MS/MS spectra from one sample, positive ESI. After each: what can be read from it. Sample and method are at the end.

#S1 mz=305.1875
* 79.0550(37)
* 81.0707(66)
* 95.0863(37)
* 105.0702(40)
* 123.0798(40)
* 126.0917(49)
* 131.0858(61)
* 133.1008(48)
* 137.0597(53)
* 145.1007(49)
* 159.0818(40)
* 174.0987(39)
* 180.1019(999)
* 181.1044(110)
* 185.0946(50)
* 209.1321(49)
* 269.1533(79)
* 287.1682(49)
Composition C20H26NaO+; not identified further. This ion alone may not settle the call. Much of the strong signal is not assigned to this ion. It comes off at 234 s.

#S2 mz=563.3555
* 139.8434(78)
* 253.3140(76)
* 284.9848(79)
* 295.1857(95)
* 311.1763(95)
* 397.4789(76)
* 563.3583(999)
Tentative composition C30H52NaO8+. A better scan would help confirm this. It comes off at 237 s.

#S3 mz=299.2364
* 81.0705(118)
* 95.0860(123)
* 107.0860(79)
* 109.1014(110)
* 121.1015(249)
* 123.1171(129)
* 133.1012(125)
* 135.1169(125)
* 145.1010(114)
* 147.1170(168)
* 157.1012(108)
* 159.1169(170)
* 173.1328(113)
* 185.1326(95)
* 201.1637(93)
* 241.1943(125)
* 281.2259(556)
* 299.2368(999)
Composition C21H31O+; not identified further. Class: Steroids and steroid derivatives. It comes off at 238 s.
Annotated peaks: 299.2368 precursor; 201.1637 C15H21+ (C6H10O lost); 185.1326 C14H17+; 173.1328 C13H17+; 159.1169 C12H15+; 157.1012 C12H13+; 147.1170 C11H15+; 145.1010 C11H13+; 135.1169 C10H15+; 133.1012 C10H13+; 123.1171 C9H15+; 121.1015 C9H13+; 109.1014 C8H13+; 107.0860 C8H11+; 95.0860 C7H11+; 81.0705 C6H9+

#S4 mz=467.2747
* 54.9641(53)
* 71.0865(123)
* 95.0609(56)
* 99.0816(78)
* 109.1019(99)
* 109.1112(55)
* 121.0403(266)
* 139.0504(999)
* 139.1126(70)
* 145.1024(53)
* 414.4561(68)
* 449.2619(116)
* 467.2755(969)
Tentative composition C24H39N2O7+. A better scan would help confirm this. It comes off at 239 s.
Annotated peaks: 467.2755 precursor; 145.1024 C11H13+; 139.1126 C9H15O+; 139.0504 C6H7N2O2+; 121.0403 C6H5N2O+; 109.1019 C8H13+; 99.0816 C6H11O+; 95.0609 C5H7N2+; 71.0865 C5H11+

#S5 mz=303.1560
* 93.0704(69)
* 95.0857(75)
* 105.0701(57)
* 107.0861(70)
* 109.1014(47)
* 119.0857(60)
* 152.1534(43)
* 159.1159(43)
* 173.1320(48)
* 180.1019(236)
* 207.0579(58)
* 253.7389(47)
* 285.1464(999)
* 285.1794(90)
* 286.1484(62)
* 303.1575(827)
Tentative composition C16H24NaO4+. It comes off at 241 s.
Annotated peaks: 303.1575 precursor; 285.1464 C16H22NaO3+ (H2O lost); 173.1320 C13H17+; 119.0857 C9H11+; 109.1014 C8H13+; 107.0861 C8H11+; 105.0701 C8H9+; 95.0857 C7H11+; 93.0704 C7H9+

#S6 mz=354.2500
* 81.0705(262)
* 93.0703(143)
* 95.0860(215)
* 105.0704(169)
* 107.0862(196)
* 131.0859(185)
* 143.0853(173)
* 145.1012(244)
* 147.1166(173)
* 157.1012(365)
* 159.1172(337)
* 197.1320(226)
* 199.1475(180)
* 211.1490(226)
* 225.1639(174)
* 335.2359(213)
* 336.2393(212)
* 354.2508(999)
Tentative composition C24H33O2+. The selected precursor is its M+1 isotope peak. It comes off at 242 s.

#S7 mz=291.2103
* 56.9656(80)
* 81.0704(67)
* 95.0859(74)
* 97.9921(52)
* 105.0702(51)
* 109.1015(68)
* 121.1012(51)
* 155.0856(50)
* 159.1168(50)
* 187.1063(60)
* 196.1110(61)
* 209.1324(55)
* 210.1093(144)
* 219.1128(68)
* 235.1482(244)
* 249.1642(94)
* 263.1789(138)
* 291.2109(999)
Tentative composition C22H27+. This ion alone may not settle the call. It comes off at 242 s.
Annotated peaks: 291.2109 precursor; 249.1642 C19H21+ (C3H6 lost); 235.1482 C18H19+ (C4H8 lost); 209.1324 C16H17+ (C6H10 lost); 159.1168 C12H15+; 155.0856 C12H11+; 121.1012 C9H13+; 109.1015 C8H13+; 105.0702 C8H9+; 95.0859 C7H11+; 81.0704 C6H9+

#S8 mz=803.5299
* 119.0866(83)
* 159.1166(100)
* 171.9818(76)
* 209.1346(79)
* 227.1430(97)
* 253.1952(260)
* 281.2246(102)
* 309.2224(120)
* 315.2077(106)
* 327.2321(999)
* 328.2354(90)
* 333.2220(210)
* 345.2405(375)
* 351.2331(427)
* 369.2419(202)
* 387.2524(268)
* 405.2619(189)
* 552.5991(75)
Small ions: 159.1166 C12H15+. No confident formula. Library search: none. It comes off at 242 s.

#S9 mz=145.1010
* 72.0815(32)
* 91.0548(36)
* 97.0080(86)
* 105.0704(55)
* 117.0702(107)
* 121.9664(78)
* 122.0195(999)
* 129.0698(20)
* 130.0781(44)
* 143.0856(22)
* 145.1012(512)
Composition C11H13+; not identified further. Much of the strong signal is not assigned to this ion. It comes off at 243 s.

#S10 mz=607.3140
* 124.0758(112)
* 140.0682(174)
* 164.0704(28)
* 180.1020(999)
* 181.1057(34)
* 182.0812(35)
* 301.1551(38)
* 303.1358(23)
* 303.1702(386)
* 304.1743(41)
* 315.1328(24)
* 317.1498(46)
Tentative composition C33H43N4O7+. Class: Tetrapyrroles and derivatives. It comes off at 244 s.
Annotated peaks: 317.1498 C17H21N2O4+; 303.1702 C17H23N2O3+; 180.1020 C10H14NO2+; 124.0758 C7H10NO+

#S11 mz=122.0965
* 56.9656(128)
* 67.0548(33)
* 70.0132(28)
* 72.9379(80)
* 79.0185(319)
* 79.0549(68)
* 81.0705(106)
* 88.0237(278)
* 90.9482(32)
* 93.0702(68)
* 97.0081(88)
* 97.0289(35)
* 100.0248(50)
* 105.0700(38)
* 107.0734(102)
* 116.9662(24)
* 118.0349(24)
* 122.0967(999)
Composition C8H12N+; not identified further. It comes off at 246 s.

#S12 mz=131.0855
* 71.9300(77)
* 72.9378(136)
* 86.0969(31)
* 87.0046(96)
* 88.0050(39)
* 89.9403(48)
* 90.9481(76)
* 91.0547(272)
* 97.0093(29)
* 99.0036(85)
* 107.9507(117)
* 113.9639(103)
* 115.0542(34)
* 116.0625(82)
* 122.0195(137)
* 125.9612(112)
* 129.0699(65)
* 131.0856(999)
Small ions: 129.0699 C10H9+, 115.0542 C9H7+, 91.0547 C7H7+. Often a marker: 91.0547 (benzyl or tropylium); isomers are possible. No confident formula. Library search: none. It comes off at 248 s.

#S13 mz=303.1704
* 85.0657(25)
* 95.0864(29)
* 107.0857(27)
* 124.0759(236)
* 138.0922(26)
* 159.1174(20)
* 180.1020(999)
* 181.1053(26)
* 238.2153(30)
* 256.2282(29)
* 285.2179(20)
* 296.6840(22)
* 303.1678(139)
Tentative composition C17H23N2O3+. It comes off at 251 s.
Annotated peaks: 303.1678 precursor; 180.1020 C10H14NO2+; 124.0759 C7H10NO+

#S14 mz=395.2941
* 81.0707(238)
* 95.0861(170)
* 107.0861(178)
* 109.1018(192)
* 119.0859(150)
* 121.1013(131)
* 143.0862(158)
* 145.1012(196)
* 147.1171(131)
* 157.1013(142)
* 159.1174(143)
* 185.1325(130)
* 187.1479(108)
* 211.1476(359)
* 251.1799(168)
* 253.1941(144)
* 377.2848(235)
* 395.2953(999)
Composition C27H39O2+; not identified further. It comes off at 252 s.
Annotated peaks: 395.2953 precursor; 377.2848 C27H37O+ (H2O lost); 251.1799 C19H23+; 187.1479 C14H19+; 185.1325 C14H17+; 159.1174 C12H15+; 157.1013 C12H13+; 147.1171 C11H15+; 145.1012 C11H13+; 143.0862 C11H11+; 121.1013 C9H13+; 119.0859 C9H11+; 109.1018 C8H13+; 107.0861 C8H11+; 95.0861 C7H11+; 81.0707 C6H9+
Possible structures for C27H40O3 [M+H-H2O]+ (probability): Calcipotriol, C=C1C(=CC=C2CCCC3(C)C2CCC3C(C)C=CC(O)C2CC2)CC(O)CC1O (0.18); other (0.82)

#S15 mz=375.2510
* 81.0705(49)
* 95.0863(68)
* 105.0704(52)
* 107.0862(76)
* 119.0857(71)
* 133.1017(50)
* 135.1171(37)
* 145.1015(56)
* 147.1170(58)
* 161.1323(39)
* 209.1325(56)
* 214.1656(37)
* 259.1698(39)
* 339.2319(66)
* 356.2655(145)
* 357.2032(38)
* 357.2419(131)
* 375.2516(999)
Tentative composition C23H35O4+. A better scan would help confirm this. It comes off at 252 s.
Annotated peaks: 375.2516 precursor; 357.2419 C23H33O3+ (H2O lost); 339.2319 C23H31O2+ (2 H2O lost); 259.1698 C17H23O2+; 161.1323 C12H17+; 147.1170 C11H15+; 145.1015 C11H13+; 135.1171 C10H15+; 133.1017 C10H13+; 119.0857 C9H11+; 107.0862 C8H11+; 105.0704 C8H9+; 95.0863 C7H11+; 81.0705 C6H9+
Possible structures for C23H34O4 [M+H]+ (probability): Rostafuroxin, CC12CCC(O)CC1CCC1C2CCC2(C)C(O)(c3ccoc3)CCC12O (0.12); Digitoxigenin, CC12CCC(O)CC1CCC1C2CCC2(C)C(C3=CC(=O)OC3)CCC12O (0.04); other (0.84)

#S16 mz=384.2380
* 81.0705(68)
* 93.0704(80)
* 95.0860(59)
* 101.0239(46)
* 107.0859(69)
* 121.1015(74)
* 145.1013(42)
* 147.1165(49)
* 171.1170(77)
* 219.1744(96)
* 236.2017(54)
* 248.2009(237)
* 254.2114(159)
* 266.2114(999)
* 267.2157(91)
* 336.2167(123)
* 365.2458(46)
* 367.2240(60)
Tentative composition C20H34NO6+. It comes off at 254 s.
Annotated peaks: 336.2167 C19H30NO4+ (CH4O2 lost); 266.2114 C16H28NO2+; 254.2114 C15H28NO2+; 248.2009 C16H26NO+; 236.2017 C15H26NO+; 219.1744 C15H23O+; 171.1170 C13H15+; 147.1165 C11H15+; 145.1013 C11H13+; 121.1015 C9H13+; 107.0859 C8H11+; 101.0239 C4H5O3+; 95.0860 C7H11+; 93.0704 C7H9+; 81.0705 C6H9+

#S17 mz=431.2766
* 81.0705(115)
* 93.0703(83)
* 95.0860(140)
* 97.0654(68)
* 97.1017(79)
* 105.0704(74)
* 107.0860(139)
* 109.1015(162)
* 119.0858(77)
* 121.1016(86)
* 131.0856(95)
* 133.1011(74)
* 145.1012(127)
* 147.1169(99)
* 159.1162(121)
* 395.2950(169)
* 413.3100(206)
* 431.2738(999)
Small ions: 147.1169 C11H15+, 145.1012 C11H13+, 133.1011 C10H13+, 131.0856 C10H11+, 121.1016 C9H13+, 119.0858 C9H11+, 109.1015 C8H13+, 107.0860 C8H11+, 105.0704 C8H9+, 97.1017 C7H13+, 97.0654 C6H9O+, 95.0860 C7H11+, 93.0703 C7H9+, 81.0705 C6H9+. No confident formula. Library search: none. It comes off at 256 s.

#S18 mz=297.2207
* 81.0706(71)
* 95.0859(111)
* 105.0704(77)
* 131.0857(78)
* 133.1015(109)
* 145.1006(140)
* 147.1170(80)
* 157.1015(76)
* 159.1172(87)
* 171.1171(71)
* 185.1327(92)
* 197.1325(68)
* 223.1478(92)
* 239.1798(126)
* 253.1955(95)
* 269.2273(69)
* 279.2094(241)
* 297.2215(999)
Composition C21H29O+; not identified further. Class: Steroids and steroid derivatives. It comes off at 259 s.
Annotated peaks: 297.2215 precursor; 269.2273 C20H29+ (CO lost); 253.1955 C19H25+ (C2H4O lost); 239.1798 C18H23+ (C3H6O lost); 223.1478 C17H19+ (C4H10O lost); 197.1325 C15H17+; 185.1327 C14H17+; 171.1171 C13H15+; 159.1172 C12H15+; 157.1015 C12H13+; 147.1170 C11H15+; 145.1006 C11H13+; 133.1015 C10H13+; 131.0857 C10H11+; 105.0704 C8H9+; 95.0859 C7H11+; 81.0706 C6H9+

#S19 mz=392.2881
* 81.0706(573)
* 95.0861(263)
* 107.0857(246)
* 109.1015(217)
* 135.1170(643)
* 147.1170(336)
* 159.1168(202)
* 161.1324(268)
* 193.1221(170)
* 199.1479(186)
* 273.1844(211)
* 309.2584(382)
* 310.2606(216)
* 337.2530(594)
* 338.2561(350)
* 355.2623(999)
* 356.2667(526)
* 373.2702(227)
Composition C24H39O4+; not identified further. Class: Steroids and steroid derivatives. The selected precursor is its M+1 isotope peak. It comes off at 262 s.

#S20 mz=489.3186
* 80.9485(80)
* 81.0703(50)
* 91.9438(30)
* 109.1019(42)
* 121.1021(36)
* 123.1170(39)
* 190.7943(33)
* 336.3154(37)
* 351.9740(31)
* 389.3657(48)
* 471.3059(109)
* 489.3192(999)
Composition C27H46NaO6+; not identified further. A better scan would help confirm this. It comes off at 263 s.

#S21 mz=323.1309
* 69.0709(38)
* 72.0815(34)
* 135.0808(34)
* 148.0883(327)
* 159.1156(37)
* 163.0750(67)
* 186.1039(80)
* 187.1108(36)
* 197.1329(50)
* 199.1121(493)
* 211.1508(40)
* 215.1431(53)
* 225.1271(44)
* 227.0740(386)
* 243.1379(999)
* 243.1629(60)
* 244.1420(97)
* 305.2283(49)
Tentative formulas, best first: C17H23O4S+ (score 0.46, explains 68%). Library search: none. It comes off at 264 s.

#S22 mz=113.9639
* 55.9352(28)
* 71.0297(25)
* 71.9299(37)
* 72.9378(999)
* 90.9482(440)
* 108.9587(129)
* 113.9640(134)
Probably not a sample metabolite as such: iron adduct ion, FeC2H4NO+. It comes off at 265 s.

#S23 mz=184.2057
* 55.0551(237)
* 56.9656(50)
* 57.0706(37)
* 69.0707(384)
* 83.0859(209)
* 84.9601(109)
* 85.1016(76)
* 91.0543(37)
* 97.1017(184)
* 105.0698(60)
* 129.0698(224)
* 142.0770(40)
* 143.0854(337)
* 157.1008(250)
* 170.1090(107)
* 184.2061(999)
Composition C12H26N+; not identified further. It comes off at 269 s.

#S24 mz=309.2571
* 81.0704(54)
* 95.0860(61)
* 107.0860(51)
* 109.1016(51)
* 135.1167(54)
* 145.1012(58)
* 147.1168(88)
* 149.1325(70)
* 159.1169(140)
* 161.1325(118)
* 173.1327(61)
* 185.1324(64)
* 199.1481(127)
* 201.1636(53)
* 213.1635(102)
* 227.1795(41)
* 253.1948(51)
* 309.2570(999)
Tentative composition C23H33+. The call may need more than this one scan. It comes off at 270 s.
Annotated peaks: 309.2570 precursor; 253.1948 C19H25+ (C4H8 lost); 227.1795 C17H23+ (C6H10 lost); 213.1635 C16H21+ (C7H12 lost); 201.1636 C15H21+; 199.1481 C15H19+; 185.1324 C14H17+; 173.1327 C13H17+; 161.1325 C12H17+; 159.1169 C12H15+; 149.1325 C11H17+; 147.1168 C11H15+; 145.1012 C11H13+; 135.1167 C10H15+; 109.1016 C8H13+; 107.0860 C8H11+; 95.0860 C7H11+; 81.0704 C6H9+

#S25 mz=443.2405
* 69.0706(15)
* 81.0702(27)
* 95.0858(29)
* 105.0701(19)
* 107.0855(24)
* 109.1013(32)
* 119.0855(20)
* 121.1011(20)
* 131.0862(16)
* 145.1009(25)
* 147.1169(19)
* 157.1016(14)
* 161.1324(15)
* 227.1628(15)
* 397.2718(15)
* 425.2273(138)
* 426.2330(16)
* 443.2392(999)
Likely formula C24H36O6 ([M+Na]+, ion C24H36NaO6+). It comes off at 270 s.
Annotated peaks: 443.2392 precursor; 227.1628 C11H24NaO3+; 161.1324 C12H17+; 157.1016 C12H13+; 147.1169 C11H15+; 145.1009 C11H13+; 131.0862 C10H11+; 121.1011 C9H13+; 119.0855 C9H11+; 109.1013 C8H13+; 107.0855 C8H11+; 105.0701 C8H9+; 95.0858 C7H11+; 81.0702 C6H9+; 69.0706 C5H9+

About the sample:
Organism: Rattus norvegicus
MS platform: Q Exactive
Sample metadata: extract: methanol-water methanol-water (1:1); method: C18 reverse phase, positive mode, Q Exactive; sleep: sleep deprivation; strain: Sprague Dawley; treatment: prebiotic diet (GOS and polydextrose); latitude and longitude as deposited: 42.06 N, 87.67 W; time: time point 4; material: feces
Study: ONR Primary - Stool and Plasma
